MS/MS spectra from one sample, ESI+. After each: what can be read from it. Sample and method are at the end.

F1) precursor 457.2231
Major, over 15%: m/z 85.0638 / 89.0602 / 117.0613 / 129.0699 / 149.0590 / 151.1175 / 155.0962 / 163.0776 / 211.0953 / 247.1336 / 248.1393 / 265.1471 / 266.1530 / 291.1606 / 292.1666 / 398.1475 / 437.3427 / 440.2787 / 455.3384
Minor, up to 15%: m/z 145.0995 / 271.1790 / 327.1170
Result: Ion formula probably C26H33O7+. A better scan would help confirm this. It comes off at 351 s.

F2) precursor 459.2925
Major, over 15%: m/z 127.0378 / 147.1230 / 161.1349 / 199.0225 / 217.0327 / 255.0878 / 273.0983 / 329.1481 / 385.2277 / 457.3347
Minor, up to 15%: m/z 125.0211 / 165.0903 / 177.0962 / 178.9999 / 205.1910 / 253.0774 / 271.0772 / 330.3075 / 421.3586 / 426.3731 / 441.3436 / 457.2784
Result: Ion formula probably C24H43O8+. A better scan would help confirm this. It comes off at 442 s.

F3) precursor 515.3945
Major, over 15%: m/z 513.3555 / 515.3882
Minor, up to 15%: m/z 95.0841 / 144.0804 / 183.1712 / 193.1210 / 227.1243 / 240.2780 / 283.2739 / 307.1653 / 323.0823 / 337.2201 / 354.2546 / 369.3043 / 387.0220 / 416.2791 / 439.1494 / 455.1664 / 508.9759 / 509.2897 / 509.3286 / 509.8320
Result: Small ions: 144.0804 C10H10N+. No formula scored well. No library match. It comes off at 455 s.

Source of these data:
Organism: Homo sapiens
MS platform: maXis
Study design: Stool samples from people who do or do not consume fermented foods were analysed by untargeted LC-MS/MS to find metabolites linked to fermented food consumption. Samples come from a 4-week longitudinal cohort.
Material: feces
Title: Danone fermentation study
Repository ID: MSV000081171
